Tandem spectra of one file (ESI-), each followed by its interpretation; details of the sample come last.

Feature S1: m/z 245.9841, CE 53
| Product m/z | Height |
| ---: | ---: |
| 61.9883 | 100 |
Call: Formula candidates: C4H9NO7PS- (59% of fragment height). RT = 1086 s

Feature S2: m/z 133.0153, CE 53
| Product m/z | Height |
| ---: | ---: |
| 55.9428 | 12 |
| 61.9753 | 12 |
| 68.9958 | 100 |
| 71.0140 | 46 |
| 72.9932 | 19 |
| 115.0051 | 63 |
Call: Best ion formula, uncertain: C5HN4O-. A better scan would help confirm this. Much of the strong signal is not assigned to this ion. The spectrum may be mixed. RT = 1087 s

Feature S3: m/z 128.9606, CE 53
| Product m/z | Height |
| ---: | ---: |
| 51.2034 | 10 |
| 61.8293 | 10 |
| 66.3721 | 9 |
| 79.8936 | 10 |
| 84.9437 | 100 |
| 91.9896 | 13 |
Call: Reads as inorganic or metal-containing ion. A better scan would help confirm this. (p = 0.78) The spectrum may be mixed. RT = 1087 s

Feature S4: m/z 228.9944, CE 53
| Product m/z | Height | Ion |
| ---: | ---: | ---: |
| 51.0780 | 7 |  |
| 68.9959 | 100 | CF3- |
| 69.0452 | 6 |  |
| 69.9993 | 48 |  |
| 91.0670 | 7 |  |
| 112.9869 | 16 |  |
| 142.0893 | 7 |  |
Call: Best ion formula, uncertain: C4H3F6O4-. A better scan would help confirm this. (p = 0.82). RT = 1090 s

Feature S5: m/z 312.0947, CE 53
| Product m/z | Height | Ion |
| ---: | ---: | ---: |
| 51.0706 | 39 |  |
| 90.0671 | 47 |  |
| 91.9917 | 65 |  |
| 107.0378 | 58 | C6H5NO-• |
| 134.0491 | 100 | C7H6N2O-• |
Call: [M+HCOO]- of C10H13N5O4; a weak lead is Adenosine, Nc1ncnc2c1ncn2C1OC(CO)C(O)C1O or something close to it. Likely class: Purine nucleosides. (p = 0.65). RT = 1090 s.
Chance of each structure for C10H13N5O4 [M+HCOO]-: Adenosine, Nc1ncnc2c1ncn2C1OC(CO)C(O)C1O (0.25) | 4-(6-aminopurin-9-yl)-2-(hydroxymethyl)oxolane-3,4-diol, Nc1ncnc2c1ncn2C1(O)COC(CO)C1O (0.05) | 2-(6-aminopurin-7-yl)-5-(hydroxymethyl)oxolane-3,4-diol, Nc1ncnc2ncn(C3OC(CO)C(O)C3O)c12 (0.05) | 2-(hydroxymethyl)-5-(2-imino-1H-purin-9-yl)oxolane-3,4-diol, N=c1nc2c(c[nH]1)ncn2C1OC(CO)C(O)C1O (0.04) | 2-(6-aminopurin-9-yl)oxane-3,4,5-triol, Nc1ncnc2c1ncn2C1OCC(O)C(O)C1O (0.04) | none of these (0.57)

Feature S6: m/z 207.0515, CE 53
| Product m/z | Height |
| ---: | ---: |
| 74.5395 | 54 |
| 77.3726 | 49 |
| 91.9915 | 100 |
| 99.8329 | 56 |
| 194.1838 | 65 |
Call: Best ion formula, uncertain: C7H11O7-. A better scan would help confirm this. Much of the strong signal is not assigned to this ion. RT = 1090 s

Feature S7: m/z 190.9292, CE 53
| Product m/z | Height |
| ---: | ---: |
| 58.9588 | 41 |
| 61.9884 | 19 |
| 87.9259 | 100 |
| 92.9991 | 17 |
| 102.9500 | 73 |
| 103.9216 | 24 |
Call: Reads as inorganic or metal-containing ion. (p = 0.80). RT = 1093 s

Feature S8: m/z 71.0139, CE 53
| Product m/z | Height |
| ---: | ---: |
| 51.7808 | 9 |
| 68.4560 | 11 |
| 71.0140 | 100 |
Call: Composition C3H3O2-; not identified further. A better scan would help confirm this. RT = 1093 s

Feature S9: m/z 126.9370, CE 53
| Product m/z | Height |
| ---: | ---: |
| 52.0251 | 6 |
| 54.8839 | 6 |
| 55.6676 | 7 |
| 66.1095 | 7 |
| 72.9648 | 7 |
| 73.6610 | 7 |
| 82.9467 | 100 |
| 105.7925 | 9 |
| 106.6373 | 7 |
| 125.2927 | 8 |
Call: Reads as inorganic or metal-containing ion. A better scan would help confirm this. (p = 0.78). RT = 1096 s

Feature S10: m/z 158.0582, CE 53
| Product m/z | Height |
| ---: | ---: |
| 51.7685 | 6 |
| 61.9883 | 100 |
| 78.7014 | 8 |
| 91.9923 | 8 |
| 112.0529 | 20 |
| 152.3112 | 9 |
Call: Best ion formula, uncertain: C3H13NO4P-. RT = 1097 s

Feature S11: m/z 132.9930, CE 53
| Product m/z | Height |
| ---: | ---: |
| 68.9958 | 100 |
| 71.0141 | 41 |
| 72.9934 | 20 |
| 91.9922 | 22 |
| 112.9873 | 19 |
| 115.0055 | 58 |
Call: Small ions: 71.0141 C3H3O2-. The spectrum may be mixed. RT = 1100 s

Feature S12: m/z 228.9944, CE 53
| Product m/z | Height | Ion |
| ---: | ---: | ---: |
| 68.9958 | 100 | CF3- |
| 112.9871 | 28 |  |
| 182.9896 | 9 | C3HF6O2- loss of CH2O2 |
Call: Best ion formula, uncertain: C4H3F6O4-. (p = 0.84). RT = 1102 s

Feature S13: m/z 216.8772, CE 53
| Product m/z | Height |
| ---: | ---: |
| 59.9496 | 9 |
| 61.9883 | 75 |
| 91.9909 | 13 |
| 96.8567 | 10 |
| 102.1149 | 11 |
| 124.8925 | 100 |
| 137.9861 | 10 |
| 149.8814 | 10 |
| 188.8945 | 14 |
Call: Reads as inorganic or metal-containing ion. (p = 0.80). RT = 1103 s

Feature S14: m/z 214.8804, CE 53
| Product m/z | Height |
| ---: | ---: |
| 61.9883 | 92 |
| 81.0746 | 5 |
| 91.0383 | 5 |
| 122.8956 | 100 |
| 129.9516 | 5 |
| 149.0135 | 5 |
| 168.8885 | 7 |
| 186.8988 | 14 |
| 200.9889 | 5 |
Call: Reads as inorganic or metal-containing ion. (p = 0.80). RT = 1106 s

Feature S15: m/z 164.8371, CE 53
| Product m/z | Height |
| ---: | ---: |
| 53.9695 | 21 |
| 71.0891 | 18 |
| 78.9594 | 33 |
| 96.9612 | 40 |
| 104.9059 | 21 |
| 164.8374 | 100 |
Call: Reads as inorganic or metal-containing ion. (p = 0.65). RT = 1109 s

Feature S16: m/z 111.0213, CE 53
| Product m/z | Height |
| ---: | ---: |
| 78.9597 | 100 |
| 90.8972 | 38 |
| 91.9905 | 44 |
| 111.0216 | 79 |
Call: Reads as inorganic or metal-containing ion. (p = 0.80). RT = 1110 s

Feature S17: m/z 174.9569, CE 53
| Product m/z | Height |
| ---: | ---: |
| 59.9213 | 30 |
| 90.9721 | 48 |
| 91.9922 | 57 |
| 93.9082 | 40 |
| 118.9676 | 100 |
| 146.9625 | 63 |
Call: Reads as inorganic or metal-containing ion. A better scan would help confirm this. (p = 0.78). RT = 1110 s

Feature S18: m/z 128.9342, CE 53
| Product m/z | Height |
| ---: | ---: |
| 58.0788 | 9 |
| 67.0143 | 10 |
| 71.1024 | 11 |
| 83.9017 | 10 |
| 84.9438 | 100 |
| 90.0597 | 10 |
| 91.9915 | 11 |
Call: Reads as inorganic or metal-containing ion. A better scan would help confirm this. (p = 0.78). RT = 1112 s

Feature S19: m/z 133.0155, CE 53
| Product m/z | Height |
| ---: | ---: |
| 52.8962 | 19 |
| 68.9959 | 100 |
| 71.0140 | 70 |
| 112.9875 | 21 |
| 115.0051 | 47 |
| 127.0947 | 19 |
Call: Best ion formula, uncertain: C5HN4O-. A better scan would help confirm this. The spectrum may be mixed. RT = 1112 s

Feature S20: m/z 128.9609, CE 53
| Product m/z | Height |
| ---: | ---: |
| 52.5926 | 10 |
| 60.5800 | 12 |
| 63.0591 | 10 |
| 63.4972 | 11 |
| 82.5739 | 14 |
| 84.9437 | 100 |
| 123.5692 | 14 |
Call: Reads as inorganic or metal-containing ion. A better scan would help confirm this. (p = 0.78) The spectrum may be mixed. RT = 1112 s

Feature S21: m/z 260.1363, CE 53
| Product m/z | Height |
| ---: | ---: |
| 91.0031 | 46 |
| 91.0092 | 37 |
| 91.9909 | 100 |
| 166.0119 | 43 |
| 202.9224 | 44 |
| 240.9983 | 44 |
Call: Best ion formula, uncertain: C9H18N5O4-. A better scan would help confirm this. Much of the strong signal is not assigned to this ion. RT = 1113 s

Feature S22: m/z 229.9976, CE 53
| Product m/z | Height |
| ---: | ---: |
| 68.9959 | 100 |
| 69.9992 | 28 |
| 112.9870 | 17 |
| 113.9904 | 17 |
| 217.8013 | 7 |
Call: Best ion formula, uncertain: C4H3F6O4-. The selected precursor is its M+1 isotope peak. (p = 0.66). RT = 1115 s

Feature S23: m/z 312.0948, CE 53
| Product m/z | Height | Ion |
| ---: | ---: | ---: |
| 91.9911 | 42 |  |
| 101.0114 | 25 |  |
| 107.0378 | 42 | C6H5NO-• |
| 134.0488 | 100 | C7H6N2O-• |
| 184.1072 | 31 |  |
| 285.7500 | 28 |  |
| 286.2679 | 26 |  |
Call: [M+HCOO]- of C10H13N5O4; best candidate, uncertain: Adenosine, Nc1ncnc2c1ncn2C1OC(CO)C(O)C1O. (p = 0.65). RT = 1116 s.
Chance of each structure for C10H13N5O4 [M+HCOO]-: Adenosine, Nc1ncnc2c1ncn2C1OC(CO)C(O)C1O (0.65) | none of these (0.35)

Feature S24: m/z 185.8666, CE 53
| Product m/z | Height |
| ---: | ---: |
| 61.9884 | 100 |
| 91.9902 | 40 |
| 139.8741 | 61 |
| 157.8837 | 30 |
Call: Reads as inorganic or metal-containing ion. A better scan would help confirm this. (p = 0.78). RT = 1116 s

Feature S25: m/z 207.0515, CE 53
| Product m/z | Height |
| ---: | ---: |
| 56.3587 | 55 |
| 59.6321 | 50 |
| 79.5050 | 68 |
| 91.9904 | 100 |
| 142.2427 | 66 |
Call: Best ion formula, uncertain: C7H11O7-. A better scan would help confirm this. Much of the strong signal is not assigned to this ion. RT = 1116 s

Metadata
Species: Mus musculus
Instrument: Thermo Q Exactive Orbitrap
Material: duodenum intestinal content
Dose: 3 µg per mouse
Treatment: intracerebroventricular leptin
Time: 4 h after injection
Sample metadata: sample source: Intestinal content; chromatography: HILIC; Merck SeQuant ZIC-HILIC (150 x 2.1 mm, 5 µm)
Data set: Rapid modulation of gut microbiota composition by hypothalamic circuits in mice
